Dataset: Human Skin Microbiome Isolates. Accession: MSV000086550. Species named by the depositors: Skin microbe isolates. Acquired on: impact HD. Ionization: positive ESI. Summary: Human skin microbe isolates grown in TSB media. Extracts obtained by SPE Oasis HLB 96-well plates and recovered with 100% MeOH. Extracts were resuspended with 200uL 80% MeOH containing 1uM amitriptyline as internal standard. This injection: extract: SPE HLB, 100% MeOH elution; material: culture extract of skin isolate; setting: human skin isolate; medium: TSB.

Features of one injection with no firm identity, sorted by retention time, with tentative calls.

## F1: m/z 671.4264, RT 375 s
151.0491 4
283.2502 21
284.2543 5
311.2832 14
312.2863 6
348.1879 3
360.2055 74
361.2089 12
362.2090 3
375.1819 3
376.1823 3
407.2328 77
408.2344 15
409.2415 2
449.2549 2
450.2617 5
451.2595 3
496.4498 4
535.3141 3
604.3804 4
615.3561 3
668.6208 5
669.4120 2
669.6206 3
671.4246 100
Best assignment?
Best ion formula, uncertain: C34H65NaO9P+. This ion alone may not settle the call. Confidence 0.53.
Peak formulas, by exact mass: 407.2328 C21H37NaO4P+ | 671.4246 C34H65NaO9P+ precursor

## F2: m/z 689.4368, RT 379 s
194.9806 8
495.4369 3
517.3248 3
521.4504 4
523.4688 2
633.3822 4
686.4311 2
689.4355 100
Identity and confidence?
Best ion formula, uncertain: C34H67NaO10P+. A better scan would help confirm this.

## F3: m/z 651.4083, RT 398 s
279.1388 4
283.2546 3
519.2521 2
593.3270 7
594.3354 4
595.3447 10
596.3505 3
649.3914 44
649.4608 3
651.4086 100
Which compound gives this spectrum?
Best ion formula, uncertain: C34H60NaO10+. A better scan would help confirm this.

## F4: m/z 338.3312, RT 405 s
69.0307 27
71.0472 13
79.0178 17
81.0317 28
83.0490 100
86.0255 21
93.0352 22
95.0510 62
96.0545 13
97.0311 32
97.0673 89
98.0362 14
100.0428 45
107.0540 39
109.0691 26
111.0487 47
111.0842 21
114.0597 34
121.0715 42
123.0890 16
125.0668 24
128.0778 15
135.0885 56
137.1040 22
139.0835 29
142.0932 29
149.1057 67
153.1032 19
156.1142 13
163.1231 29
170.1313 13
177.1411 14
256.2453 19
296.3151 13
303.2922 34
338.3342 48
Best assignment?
Fragments with one fitting formula: 83.0490 C5H7O+, 79.0178 C5H3O+. No confident formula. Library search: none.

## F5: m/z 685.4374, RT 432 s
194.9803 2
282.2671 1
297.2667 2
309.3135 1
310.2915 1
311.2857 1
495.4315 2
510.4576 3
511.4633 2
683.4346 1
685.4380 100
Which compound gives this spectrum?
Best ion formula, uncertain: C37H67O7P2+. A better scan would help confirm this.

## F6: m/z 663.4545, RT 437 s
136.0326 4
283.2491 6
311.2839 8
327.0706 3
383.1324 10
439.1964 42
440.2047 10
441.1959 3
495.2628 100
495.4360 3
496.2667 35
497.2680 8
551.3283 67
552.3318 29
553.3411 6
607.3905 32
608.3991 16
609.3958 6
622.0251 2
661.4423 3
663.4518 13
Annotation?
Ion formula C42H64O4P+; adduct and structure open. A better scan would help confirm this.

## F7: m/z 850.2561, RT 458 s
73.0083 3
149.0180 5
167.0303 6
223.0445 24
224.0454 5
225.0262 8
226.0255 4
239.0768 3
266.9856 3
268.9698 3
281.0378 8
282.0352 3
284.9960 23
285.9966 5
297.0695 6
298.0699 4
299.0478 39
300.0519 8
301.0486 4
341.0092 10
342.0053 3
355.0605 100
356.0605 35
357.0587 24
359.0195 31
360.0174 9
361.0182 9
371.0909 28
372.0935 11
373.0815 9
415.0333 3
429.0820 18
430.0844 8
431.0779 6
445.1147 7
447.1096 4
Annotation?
Best ion formula, uncertain: C42H44NO18+. This ion alone may not settle the call. Confidence 0.78.
Peak formulas, by exact mass: 223.0445 C7H11O8+ | 284.9960 C6H7NO12+• | 356.0605 C14H14NO10+ | 361.0182 C16H9O10+ | 371.0909 C23H15O5+ | 429.0820 C21H17O10+

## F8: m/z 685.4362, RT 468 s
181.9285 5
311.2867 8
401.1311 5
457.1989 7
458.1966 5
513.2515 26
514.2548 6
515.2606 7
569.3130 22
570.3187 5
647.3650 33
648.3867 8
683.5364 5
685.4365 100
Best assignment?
Best ion formula, uncertain: C42H63NaO4P+. This ion alone may not settle the call.
